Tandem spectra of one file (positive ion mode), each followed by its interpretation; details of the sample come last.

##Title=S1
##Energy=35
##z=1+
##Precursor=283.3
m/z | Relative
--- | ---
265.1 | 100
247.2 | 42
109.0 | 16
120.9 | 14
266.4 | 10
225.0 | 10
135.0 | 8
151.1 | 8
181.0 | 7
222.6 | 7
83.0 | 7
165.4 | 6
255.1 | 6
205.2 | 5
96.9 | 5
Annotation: Tentative composition C18H35O2+. The call may need more than this one scan. Eluted at 92.4 min.

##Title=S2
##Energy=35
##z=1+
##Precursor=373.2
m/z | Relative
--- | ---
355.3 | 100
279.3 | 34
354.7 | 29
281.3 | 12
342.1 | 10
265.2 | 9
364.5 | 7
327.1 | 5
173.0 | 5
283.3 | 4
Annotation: Tentative composition C23H33O4+. The call may need more than this one scan. Eluted at 92.5 min.

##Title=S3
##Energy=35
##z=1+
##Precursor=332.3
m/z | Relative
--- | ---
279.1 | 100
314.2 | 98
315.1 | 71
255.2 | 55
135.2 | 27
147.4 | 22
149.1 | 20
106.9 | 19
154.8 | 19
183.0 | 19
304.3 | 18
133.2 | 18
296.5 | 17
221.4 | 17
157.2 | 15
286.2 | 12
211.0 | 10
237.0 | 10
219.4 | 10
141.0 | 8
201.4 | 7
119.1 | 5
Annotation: Tentative composition C18H38NO4+. The call may need more than this one scan. Eluted at 91.8 min.

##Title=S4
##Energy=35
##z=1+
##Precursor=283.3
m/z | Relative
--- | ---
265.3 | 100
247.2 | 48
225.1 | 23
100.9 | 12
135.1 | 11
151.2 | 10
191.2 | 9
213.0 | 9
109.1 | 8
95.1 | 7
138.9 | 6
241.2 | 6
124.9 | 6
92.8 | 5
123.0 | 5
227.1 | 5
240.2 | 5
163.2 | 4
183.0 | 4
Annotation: Tentative composition C18H35O2+. This scan alone may not settle the call. Eluted at 92.0 min.

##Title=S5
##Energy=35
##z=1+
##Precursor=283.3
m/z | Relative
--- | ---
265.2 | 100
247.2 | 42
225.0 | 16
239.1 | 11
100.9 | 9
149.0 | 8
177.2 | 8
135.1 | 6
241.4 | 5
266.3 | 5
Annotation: Tentative composition C18H35O2+. The call may need more than this one scan. Eluted at 91.5 min.

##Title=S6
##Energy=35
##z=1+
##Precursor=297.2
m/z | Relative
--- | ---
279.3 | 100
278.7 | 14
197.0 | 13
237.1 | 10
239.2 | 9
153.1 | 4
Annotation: Tentative composition C18H33O3+. The call may need more than this one scan. Eluted at 91.7 min.

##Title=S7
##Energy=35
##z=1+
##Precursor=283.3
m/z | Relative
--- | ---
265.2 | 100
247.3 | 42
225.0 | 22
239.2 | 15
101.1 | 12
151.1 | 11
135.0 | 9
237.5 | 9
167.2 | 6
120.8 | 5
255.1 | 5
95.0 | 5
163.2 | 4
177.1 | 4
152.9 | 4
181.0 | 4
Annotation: Tentative composition C18H35O2+. This scan alone may not settle the call. Eluted at 92.0 min.

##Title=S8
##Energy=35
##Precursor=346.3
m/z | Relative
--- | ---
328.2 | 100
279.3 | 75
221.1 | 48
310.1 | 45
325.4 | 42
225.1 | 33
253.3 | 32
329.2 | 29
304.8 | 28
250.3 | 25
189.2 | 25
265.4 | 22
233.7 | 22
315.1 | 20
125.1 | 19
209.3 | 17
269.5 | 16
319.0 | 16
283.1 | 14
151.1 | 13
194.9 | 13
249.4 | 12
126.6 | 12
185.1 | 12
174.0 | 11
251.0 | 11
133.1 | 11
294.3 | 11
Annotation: Tentative composition C18H36NO5+. The call may need more than this one scan. Eluted at 92.3 min.

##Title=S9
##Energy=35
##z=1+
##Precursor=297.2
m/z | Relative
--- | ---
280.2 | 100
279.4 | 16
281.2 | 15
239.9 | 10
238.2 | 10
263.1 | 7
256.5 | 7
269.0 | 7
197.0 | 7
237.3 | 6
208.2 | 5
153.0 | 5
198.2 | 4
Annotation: Tentative composition C18H33O3+. This scan alone may not settle the call. Eluted at 92.1 min.

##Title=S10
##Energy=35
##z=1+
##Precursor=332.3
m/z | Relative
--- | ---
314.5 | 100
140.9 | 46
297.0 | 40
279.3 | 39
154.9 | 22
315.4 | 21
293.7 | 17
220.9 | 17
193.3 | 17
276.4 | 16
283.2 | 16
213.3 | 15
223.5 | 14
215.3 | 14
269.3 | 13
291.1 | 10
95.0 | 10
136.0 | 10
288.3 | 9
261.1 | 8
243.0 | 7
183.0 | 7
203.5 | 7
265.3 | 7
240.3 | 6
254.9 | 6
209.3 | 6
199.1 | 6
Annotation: Tentative composition C18H38NO4+. The call may need more than this one scan. Eluted at 92.2 min.

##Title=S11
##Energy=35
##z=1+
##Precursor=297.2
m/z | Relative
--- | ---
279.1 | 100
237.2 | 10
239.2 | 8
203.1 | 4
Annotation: Tentative composition C18H33O3+. This scan alone may not settle the call. Eluted at 92.2 min.

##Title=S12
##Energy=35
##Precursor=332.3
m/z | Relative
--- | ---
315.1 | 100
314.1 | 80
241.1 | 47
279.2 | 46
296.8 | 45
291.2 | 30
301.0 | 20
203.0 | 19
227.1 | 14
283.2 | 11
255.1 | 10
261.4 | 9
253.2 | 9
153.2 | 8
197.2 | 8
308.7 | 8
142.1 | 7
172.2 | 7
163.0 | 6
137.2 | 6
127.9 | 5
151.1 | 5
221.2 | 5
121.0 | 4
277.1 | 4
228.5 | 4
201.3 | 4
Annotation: Tentative composition C18H38NO4+. The call may need more than this one scan. Eluted at 91.8 min.

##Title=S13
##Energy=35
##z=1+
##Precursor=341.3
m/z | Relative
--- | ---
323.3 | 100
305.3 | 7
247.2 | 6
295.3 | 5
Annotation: Tentative composition C23H33O2+. The call may need more than this one scan. Eluted at 91.9 min.

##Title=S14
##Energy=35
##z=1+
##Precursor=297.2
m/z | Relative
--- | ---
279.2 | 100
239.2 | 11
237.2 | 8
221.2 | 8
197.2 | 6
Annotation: Tentative composition C18H33O3+. The call may need more than this one scan. Eluted at 91.8 min.

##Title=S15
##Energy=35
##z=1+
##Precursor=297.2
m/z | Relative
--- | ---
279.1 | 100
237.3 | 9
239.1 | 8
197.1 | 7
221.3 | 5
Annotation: Tentative composition C18H33O3+. This scan alone may not settle the call. Eluted at 92.2 min.

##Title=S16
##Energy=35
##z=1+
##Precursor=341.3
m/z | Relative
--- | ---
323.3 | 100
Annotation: Tentative composition C23H33O2+. The call may need more than this one scan. Eluted at 91.8 min.

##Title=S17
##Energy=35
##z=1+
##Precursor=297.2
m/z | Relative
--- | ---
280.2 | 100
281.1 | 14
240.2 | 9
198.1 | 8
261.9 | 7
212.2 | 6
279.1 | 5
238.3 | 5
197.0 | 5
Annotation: Tentative composition C18H33O3+. The call may need more than this one scan. Eluted at 91.6 min.

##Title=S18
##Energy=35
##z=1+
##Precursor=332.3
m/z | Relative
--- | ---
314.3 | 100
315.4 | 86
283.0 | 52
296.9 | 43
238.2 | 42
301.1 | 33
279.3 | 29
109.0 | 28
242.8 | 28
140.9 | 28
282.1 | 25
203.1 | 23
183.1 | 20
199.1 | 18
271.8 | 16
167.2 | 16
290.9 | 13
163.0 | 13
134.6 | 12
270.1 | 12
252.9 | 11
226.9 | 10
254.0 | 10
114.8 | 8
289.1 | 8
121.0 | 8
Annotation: Tentative composition C18H38NO4+. The call may need more than this one scan. Eluted at 92.2 min.

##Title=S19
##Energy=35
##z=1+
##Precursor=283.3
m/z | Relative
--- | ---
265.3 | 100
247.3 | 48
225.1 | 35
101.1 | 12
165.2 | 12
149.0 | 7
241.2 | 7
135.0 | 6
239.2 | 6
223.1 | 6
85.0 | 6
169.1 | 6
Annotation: Tentative composition C18H35O2+. The call may need more than this one scan. Eluted at 92.4 min.

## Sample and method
Instrument: LTQ-FT (Thermo Fisher Scientific)
Sample metadata: blank injection
Data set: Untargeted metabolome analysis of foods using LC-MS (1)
